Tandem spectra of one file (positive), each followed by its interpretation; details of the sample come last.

spec = Spectrum(spectrum=1, precursorMz=876.7272, peaks={876.727: (1000, "precursor"), 841.690: (303, "C53H93O7+ (H2O + NH3 lost)"), 613.481: 184, 547.472: (165, "C35H63O4+"), 717.559: (142, "C43H75NO7+•"), 561.451: (108, "C35H61O5+"), 823.674: 72, 859.687: 53, 587.464: 50, 489.365: 36, 277.219: 35, 585.447: 32, 727.577: 29, 577.516: 27, 479.371: 25, 816.531: 25, 559.437: (24, "C35H59O5+"), 595.490: 21, 589.488: 21, 758.633: (21, "C47H84NO6+"), 741.602: 20, 531.400: 19})
Assignment: Best ion formula, uncertain: C53H98NO8+. Observed at 490 s.

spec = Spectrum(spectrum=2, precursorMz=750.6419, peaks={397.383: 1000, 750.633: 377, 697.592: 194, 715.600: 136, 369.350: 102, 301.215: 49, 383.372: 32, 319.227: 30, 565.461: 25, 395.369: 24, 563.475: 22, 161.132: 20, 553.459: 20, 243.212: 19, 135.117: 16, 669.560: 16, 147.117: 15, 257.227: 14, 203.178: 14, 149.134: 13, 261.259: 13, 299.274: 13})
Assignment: Ranked ion formulas (unconfirmed): C49H84NO4+, score 0.52. Assuming C49H84NO4+: assigned ions: 715.600 C49H79O3+, 697.592 C49H77O2+, 397.383 C29H49+, 369.350 C27H45+. Observed at 500 s.

spec = Spectrum(spectrum=3, precursorMz=669.5578, peaks={369.352: (1000, "C27H45+"), 669.558: (884, "precursor"), 301.216: (105, "C20H29O2+"), 147.116: (56, "C11H15+"), 161.132: (51, "C12H17+"), 243.210: (42, "C18H27+"), 135.117: 30, 259.240: 28, 233.228: 27, 149.132: 24, 215.179: 21, 175.146: 20, 273.259: 20, 247.243: 19, 203.180: 19, 287.270: 19, 257.229: 18, 229.195: 18, 189.165: 17, 217.192: 16, 121.101: 13, 219.210: 13})
Assignment: [M+H]+ of C47H72O2; a weak lead is CC(C=CC1=C(C)CCCC1(C)C)=CC=CC(C)=CC(=O)OC1CCC2(C)C(=CCC3C2CCC2(C)C(C(C)CCCC(C)C)CCC32)C1 or something close to it. Observed at 484 s.
Structure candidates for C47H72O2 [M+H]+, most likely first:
- CC(C=CC1=C(C)CCCC1(C)C)=CC=CC(C)=CC(=O)OC1CCC2(C)C(=CCC3C2CCC2(C)C(C(C)CCCC(C)C)CCC32)C1 21%
- CC(C=CC1=C(C)CCCC1(C)C)=CC=CC(C)=CC(=O)OC1CCC2(C)C(=CCC3C4CC(C(C)CCCC(C)C)CC4(C)CCC32)C1 11%
- not listed 68%

spec = Spectrum(spectrum=4, precursorMz=548.5039, peaks={475.414: (1000, "C31H55O3+ (C4H11N lost)"), 419.352: (943, "C27H47O3+"), 548.504: (609, "precursor"), 149.060: (477, "C9H9O2+"), 167.071: (266, "C9H11O3+"), 531.476: (170, "C35H63O3+ (NH3 lost)"), 107.050: (161, "C7H7O+"), 163.111: 93, 205.122: (46, "C13H17O2+"), 219.174: 39, 121.064: 13})
Assignment: Likely Irganox 1076, CCCCCCCCCCCCCCCCCCOC(=O)CCc1cc(C(C)(C)C)c(O)c(C(C)(C)C)c1 or a close isomer (C35H62O3, [M+NH4]+). Likely class: Fatty Acyls. Observed at 489 s.
Structure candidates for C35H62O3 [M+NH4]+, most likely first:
- Irganox 1076, CCCCCCCCCCCCCCCCCCOC(=O)CCc1cc(C(C)(C)C)c(O)c(C(C)(C)C)c1 39%
- octadecyl 3-(2,3-ditert-butyl-4-hydroxyphenyl)propanoate, CCCCCCCCCCCCCCCCCCOC(=O)CCc1ccc(O)c(C(C)(C)C)c1C(C)(C)C 3%
- not listed 58%

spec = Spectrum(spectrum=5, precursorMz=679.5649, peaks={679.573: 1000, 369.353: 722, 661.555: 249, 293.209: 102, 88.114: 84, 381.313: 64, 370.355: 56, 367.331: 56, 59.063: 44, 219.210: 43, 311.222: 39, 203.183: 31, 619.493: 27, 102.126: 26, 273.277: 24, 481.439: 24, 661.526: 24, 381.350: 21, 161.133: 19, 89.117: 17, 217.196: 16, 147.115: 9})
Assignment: Losses from the precursor: H2O to 661.555. Ranked ion formulas (unconfirmed): C40H75N2O6+, score 0.13. Observed at 484 s.

spec = Spectrum(spectrum=6, precursorMz=944.7580, peaks={944.746: (1000, "precursor"), 909.716: (272, "C57H97O8+ (H2O + NH3 lost)"), 891.705: (147, "C57H95O7+ (2 H2O + NH3 lost)"), 575.501: 107, 927.726: (96, "C57H99O9+ (NH3 lost)"), 577.514: 90, 627.457: 44, 601.520: (38, "C39H69O4+"), 884.688: 34, 629.479: (33, "C39H65O6+"), 645.477: (33, "C39H65O7+"), 611.470: (26, "C39H63O5+"), 873.672: 26, 339.288: (24, "C21H39O3+"), 653.471: 23, 635.482: 23, 873.708: 20, 643.470: 18, 337.275: (18, "C21H37O3+"), 926.768: 16, 599.512: 16, 942.735: 15})
Assignment: Best ion formula, uncertain: C57H102NO9+. Observed at 480 s.

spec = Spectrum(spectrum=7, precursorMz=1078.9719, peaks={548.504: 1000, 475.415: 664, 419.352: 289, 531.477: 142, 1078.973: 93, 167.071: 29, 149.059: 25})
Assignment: Best ion formula, uncertain: C70H128NO6+. This ion alone may not settle the call. Some main peaks are unassigned, so the spectrum may be mixed. Observed at 494 s.

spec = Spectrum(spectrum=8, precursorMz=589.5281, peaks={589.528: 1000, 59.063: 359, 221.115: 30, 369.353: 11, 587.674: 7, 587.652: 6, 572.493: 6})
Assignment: Best ion formula, uncertain: C37H69N2O3+. This ion alone may not settle the call. Observed at 492 s.

spec = Spectrum(spectrum=9, precursorMz=942.7389, peaks={942.732: (1000, "precursor"), 907.698: 151, 925.711: (145, "C55H98NaO9+ (NH3 lost)"), 575.500: (130, "C35H68NaO4+"), 889.699: 88, 645.468: (54, "C37H66NaO7+"), 601.520: 42, 651.465: 37, 627.462: (30, "C37H64NaO6+"), 577.514: 27, 669.464: 26, 615.495: (23, "C37H68NaO5+"), 643.447: 22, 599.497: 22, 549.485: (21, "C33H66NaO4+"), 625.446: (16, "C37H62NaO6+"), 811.636: 14, 609.462: 13, 337.274: 13, 315.195: 12, 289.183: 11, 277.220: 10})
Assignment: Best ion formula, uncertain: C55H101NNaO9+. This ion alone may not settle the call. Observed at 480 s.

spec = Spectrum(spectrum=10, precursorMz=582.4875, peaks={369.352: (1000, "C27H45+"), 582.491: (241, "precursor"), 550.628: 142, 397.379: 138, 565.471: 52, 565.460: (51, "C38H61O3+ (NH3 lost)"), 147.114: 40, 197.121: 39, 149.135: 36, 550.641: 26, 565.566: 26, 161.130: 21, 310.317: 20, 287.277: 19, 243.212: 17, 547.591: 17, 219.208: 16, 367.333: 14, 259.246: 12})
Assignment: Best ion formula, uncertain: C38H64NO3+. This ion alone may not settle the call. Observed at 477 s.

spec = Spectrum(spectrum=11, precursorMz=696.5899, peaks={369.351: (1000, "C27H45+"), 696.591: (542, "precursor"), 367.340: 173, 661.552: 147, 679.567: (86, "C45H75O4+ (NH3 lost)"), 293.209: 64, 679.433: 42, 511.240: 37, 147.117: 34, 161.132: 34, 661.576: 34, 277.218: 32, 275.199: 31, 623.367: 27, 295.230: 26, 175.149: 23, 385.342: 22, 135.117: 20, 383.370: 18, 203.182: 18, 247.244: 17, 567.304: 17})
Assignment: Ion C45H78NO4+, likely [M+NH4]+ of C45H74O4; structure open. Observed at 500 s.

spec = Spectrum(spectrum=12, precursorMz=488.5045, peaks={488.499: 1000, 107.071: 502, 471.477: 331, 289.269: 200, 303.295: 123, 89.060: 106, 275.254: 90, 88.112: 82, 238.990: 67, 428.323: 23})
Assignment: Low-mass fragments fit 107.071 C4H11O3+, 89.060 C4H9O2+, 88.112 C5H14N+. Commonly read as 89.060 (polyethylene glycol unit), though other structures fit. Observed at 489 s.

spec = Spectrum(spectrum=13, precursorMz=475.4131, peaks={419.351: (1000, "C27H47O3+ (C4H8 lost)"), 149.060: (681, "C9H9O2+"), 475.412: (477, "precursor"), 107.050: (436, "C7H7O+"), 167.069: 285, 163.111: 174, 205.122: (68, "C13H17O2+"), 363.173: 59, 163.126: 34, 253.293: 28, 205.116: 25, 256.957: 21, 57.071: 20})
Assignment: [M+H]+ of C31H54O3; a weak lead is octadecyl 3-(3-tert-butyl-4-hydroxyphenyl)propanoate, CCCCCCCCCCCCCCCCCCOC(=O)CCc1ccc(O)c(C(C)(C)C)c1 or something close to it. Likely class: Fatty Acyls. Observed at 492 s.
Structure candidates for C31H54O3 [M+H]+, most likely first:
- octadecyl 3-(3-tert-butyl-4-hydroxyphenyl)propanoate, CCCCCCCCCCCCCCCCCCOC(=O)CCc1ccc(O)c(C(C)(C)C)c1 58%
- tetradecyl 3-(3,5-ditert-butyl-4-hydroxyphenyl)propanoate, CCCCCCCCCCCCCCOC(=O)CCc1cc(C(C)(C)C)c(O)c(C(C)(C)C)c1 6%
- octadecan-2-yl 3-(3-tert-butyl-4-hydroxyphenyl)propanoate, CCCCCCCCCCCCCCCCC(C)OC(=O)CCc1ccc(O)c(C(C)(C)C)c1 4%
- octadecyl 3-(2-tert-butyl-4-hydroxyphenyl)propanoate, CCCCCCCCCCCCCCCCCCOC(=O)CCc1ccc(O)cc1C(C)(C)C 4%
- not listed 28%

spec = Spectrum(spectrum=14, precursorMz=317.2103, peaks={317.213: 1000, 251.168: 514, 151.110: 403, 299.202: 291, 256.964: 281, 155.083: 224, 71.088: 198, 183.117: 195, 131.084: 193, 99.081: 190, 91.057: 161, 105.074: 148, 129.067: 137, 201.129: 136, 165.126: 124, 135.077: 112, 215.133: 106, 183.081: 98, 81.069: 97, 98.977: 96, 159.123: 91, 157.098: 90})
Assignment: The ion is C20H29O3+. Observed at 486 s.

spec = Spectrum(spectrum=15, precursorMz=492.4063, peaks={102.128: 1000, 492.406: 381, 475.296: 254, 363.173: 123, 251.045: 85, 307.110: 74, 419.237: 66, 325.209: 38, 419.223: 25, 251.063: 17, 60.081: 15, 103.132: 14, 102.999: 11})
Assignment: Best ion formula, uncertain: C30H54NO4+. A better scan would help confirm this. Observed at 511 s.

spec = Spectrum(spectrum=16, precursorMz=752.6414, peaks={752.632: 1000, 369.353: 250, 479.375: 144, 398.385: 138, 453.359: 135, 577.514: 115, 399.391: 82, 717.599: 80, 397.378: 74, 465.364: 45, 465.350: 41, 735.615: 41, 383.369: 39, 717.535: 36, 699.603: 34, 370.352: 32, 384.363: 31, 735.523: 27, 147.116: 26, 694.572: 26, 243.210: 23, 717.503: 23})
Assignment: Losses from the precursor: NH3 to 735.615. Observed at 505 s.

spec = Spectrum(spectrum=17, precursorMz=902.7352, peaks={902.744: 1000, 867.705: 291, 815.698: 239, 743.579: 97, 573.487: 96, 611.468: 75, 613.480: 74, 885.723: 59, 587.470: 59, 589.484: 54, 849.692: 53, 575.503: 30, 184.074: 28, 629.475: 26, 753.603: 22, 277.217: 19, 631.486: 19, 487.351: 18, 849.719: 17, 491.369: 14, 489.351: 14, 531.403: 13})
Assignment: Best ion formula, uncertain: C55H98NO8+. The selected precursor is its M+2 isotope peak. Observed at 496 s.

spec = Spectrum(spectrum=18, precursorMz=701.5488, peaks={701.549: (1000, "precursor"), 369.351: (505, "C27H45+"), 333.207: (214, "C20H29O4+"), 371.358: 134, 370.356: 121, 666.579: 58, 372.363: 49, 683.603: 40, 315.196: (34, "C20H27O3+"), 683.537: 28, 161.134: 25, 287.271: 22, 175.148: 19, 147.116: 19, 243.210: 18, 296.228: 17, 257.225: 16, 215.181: 14, 297.184: 13, 295.228: 13, 135.117: 12, 233.221: 12})
Assignment: Best ion formula, uncertain: C47H73O4+. Observed at 508 s.
Structure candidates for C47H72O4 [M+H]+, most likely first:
- CCCCC1CCC(c2ccc(OC(=O)CCC(=O)OC3CCC4(C)C(=CCC5C4CCC4(C)C(C(C)CCCC(C)C)CCC54)C3)cc2)CC1 8%
- CC(C)CCCC(C)C1CCC2C3CC=C4CC(OC(=O)CCCC=CCC5C=CC(=O)C5=CC=CCCCCCO)CCC4(C)C3CCC12C (in silico) 7%
- not listed 85%

spec = Spectrum(spectrum=19, precursorMz=531.4763, peaks={475.413: (1000, "C31H55O3+ (C4H8 lost)"), 419.351: (935, "C27H47O3+"), 149.060: (660, "C9H9O2+"), 531.470: 296, 107.050: (240, "C7H7O+"), 167.069: 231, 105.003: 106, 163.109: 96, 475.448: 69, 57.078: 54, 85.100: 37, 475.465: 35, 205.121: 34, 85.920: 22, 163.123: 20, 101.061: 16})
Assignment: Likely Irganox 1076, CCCCCCCCCCCCCCCCCCOC(=O)CCc1cc(C(C)(C)C)c(O)c(C(C)(C)C)c1 or a close isomer (C35H62O3, [M+H]+). A better scan would help confirm this. Observed at 492 s.
Structure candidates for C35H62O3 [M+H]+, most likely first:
- Irganox 1076, CCCCCCCCCCCCCCCCCCOC(=O)CCc1cc(C(C)(C)C)c(O)c(C(C)(C)C)c1 39%
- octadecyl 3-(2,6-ditert-butyl-4-hydroxyphenyl)propanoate, CCCCCCCCCCCCCCCCCCOC(=O)CCc1c(C(C)(C)C)cc(O)cc1C(C)(C)C 6%
- not listed 55%

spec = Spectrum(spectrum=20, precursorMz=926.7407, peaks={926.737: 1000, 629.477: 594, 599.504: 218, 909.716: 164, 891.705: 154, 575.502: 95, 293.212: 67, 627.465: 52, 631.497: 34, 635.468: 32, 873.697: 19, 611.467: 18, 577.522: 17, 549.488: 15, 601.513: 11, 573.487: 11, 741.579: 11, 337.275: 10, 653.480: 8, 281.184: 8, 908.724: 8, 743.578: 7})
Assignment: Losses from the precursor: NH3 to 909.716, H2O + NH3 to 891.705. Observed at 509 s.

spec = Spectrum(spectrum=21, precursorMz=846.6992, peaks={846.689: 1000, 684.650: (276, "C42H86NO5+"), 666.640: (134, "C42H84NO4+"), 547.398: 118, 573.406: 53, 603.539: 43, 829.653: 41, 661.617: 28, 589.508: (28, "C34H69O7+"), 648.635: 28, 573.438: (28, "C32H61O8+"), 577.528: 23, 788.600: 22, 811.635: 19, 573.496: 19, 685.426: 17, 575.508: 16, 88.114: 14, 829.605: 14, 828.673: 14, 519.360: 14, 759.564: 12})
Assignment: Probably HexCer 42:0;O4, C48H95NO10, as [M+H]+. A better scan would help confirm this. Observed at 485 s.

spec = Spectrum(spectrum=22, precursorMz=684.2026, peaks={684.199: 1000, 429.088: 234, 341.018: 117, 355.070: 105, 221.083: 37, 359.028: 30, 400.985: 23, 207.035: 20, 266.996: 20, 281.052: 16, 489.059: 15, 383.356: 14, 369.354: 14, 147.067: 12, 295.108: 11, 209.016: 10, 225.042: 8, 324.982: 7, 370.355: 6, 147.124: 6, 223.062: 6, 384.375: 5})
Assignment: Reads as siloxane background ion. Observed at 490 s.

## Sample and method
Organism or sample type: Rattus norvegicus
Sample metadata: time: 52 weeks of diet; treatment: ad libitum feeding; material: plasma; genotype: high capacity runner; method: reversed phase LC-QTOF; feeding state: Fast
Title: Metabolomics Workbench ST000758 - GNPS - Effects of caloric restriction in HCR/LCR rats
Tags: Metabolomics Workbench, ST000758, MS analysis
